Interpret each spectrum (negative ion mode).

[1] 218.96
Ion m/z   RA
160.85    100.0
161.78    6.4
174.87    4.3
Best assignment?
Tentative composition C8H5Cl2O3-. The call may need more than this one scan. Observed at 824 s. CE 35.

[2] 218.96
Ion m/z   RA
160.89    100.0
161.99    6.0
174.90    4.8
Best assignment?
Tentative composition C8H5Cl2O3-. The call may need more than this one scan. Observed at 950 s. CE 35.

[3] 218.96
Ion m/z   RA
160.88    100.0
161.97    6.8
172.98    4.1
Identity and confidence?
Tentative composition C8H5Cl2O3-. The call may need more than this one scan. Observed at 899 s. CE 35.

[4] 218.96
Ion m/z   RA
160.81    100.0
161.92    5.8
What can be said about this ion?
Tentative composition C8H5Cl2O3-. The call may need more than this one scan. Observed at 909 s. CE 35.

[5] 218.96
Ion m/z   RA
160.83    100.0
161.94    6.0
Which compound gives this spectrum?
Tentative composition C8H5Cl2O3-. The call may need more than this one scan. Observed at 917 s. CE 35.

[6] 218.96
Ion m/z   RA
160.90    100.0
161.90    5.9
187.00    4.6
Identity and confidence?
Tentative composition C8H5Cl2O3-. The call may need more than this one scan. Observed at 978 s. CE 35.

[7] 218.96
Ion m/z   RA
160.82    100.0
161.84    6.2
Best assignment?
Tentative composition C8H5Cl2O3-. The call may need more than this one scan. Observed at 970 s. CE 35.

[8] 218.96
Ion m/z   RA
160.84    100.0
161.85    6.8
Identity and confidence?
Tentative composition C8H5Cl2O3-. The call may need more than this one scan. Observed at 907 s. CE 35.

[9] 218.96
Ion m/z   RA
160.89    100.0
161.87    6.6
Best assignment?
Tentative composition C8H5Cl2O3-. The call may need more than this one scan. Observed at 955 s. CE 35.

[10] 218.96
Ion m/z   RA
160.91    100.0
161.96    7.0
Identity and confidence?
Tentative composition C8H5Cl2O3-. The call may need more than this one scan. Observed at 922 s. CE 35.

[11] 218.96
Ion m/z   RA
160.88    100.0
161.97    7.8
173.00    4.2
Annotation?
Tentative composition C8H5Cl2O3-. The call may need more than this one scan. Observed at 1049 s. CE 35.

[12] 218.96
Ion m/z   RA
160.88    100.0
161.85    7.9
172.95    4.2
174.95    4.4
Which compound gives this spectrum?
Tentative composition C8H5Cl2O3-. The call may need more than this one scan. Observed at 927 s. CE 35.

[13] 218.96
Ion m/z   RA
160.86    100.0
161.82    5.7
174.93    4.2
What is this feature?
Tentative composition C8H5Cl2O3-. The call may need more than this one scan. Observed at 967 s. CE 35.

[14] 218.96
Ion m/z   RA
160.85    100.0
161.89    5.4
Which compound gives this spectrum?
Tentative composition C8H5Cl2O3-. The call may need more than this one scan. Observed at 964 s. CE 35.

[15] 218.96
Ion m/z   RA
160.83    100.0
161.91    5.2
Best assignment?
Tentative composition C8H5Cl2O3-. The call may need more than this one scan. Observed at 934 s. CE 35.

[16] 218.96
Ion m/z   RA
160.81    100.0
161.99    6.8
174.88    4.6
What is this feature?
Tentative composition C8H5Cl2O3-. The call may need more than this one scan. Observed at 912 s. CE 35.

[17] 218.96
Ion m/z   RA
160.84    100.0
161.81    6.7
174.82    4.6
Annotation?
Tentative composition C8H5Cl2O3-. The call may need more than this one scan. Observed at 919 s. CE 35.

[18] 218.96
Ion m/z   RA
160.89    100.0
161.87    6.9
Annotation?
Tentative composition C8H5Cl2O3-. The call may need more than this one scan. Observed at 1059 s. CE 35.

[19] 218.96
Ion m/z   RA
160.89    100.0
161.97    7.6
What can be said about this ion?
Tentative composition C8H5Cl2O3-. The call may need more than this one scan. Observed at 1026 s. CE 35.

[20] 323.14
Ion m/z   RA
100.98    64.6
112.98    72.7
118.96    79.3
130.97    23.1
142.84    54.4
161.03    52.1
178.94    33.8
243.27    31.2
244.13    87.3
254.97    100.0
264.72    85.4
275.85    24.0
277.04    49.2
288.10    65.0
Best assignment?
Tentative composition C13H23O9-. The call may need more than this one scan. Observed at 1036 s. CE 35.

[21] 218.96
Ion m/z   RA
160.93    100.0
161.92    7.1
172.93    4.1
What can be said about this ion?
Tentative composition C8H5Cl2O3-. The call may need more than this one scan. Observed at 832 s. CE 35.

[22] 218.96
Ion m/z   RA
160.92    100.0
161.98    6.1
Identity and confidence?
Tentative composition C8H5Cl2O3-. The call may need more than this one scan. Observed at 940 s. CE 35.

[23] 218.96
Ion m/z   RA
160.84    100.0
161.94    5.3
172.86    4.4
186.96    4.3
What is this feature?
Tentative composition C8H5Cl2O3-. The call may need more than this one scan. Observed at 972 s. CE 35.

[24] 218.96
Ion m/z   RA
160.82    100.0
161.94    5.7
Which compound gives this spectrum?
Tentative composition C8H5Cl2O3-. The call may need more than this one scan. Observed at 960 s. CE 35.

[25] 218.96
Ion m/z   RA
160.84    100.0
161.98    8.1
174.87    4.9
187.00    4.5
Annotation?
Tentative composition C8H5Cl2O3-. The call may need more than this one scan. Observed at 975 s. CE 35.

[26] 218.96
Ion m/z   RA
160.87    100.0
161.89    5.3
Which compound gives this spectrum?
Tentative composition C8H5Cl2O3-. The call may need more than this one scan. Observed at 947 s. CE 35.

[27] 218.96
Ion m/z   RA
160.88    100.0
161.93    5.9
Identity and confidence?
Tentative composition C8H5Cl2O3-. The call may need more than this one scan. Observed at 963 s. CE 35.

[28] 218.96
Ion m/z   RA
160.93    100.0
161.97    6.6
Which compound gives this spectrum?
Tentative composition C8H5Cl2O3-. The call may need more than this one scan. Observed at 957 s. CE 35.

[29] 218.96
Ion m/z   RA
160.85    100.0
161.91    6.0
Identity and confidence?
Tentative composition C8H5Cl2O3-. The call may need more than this one scan. Observed at 980 s. CE 35.

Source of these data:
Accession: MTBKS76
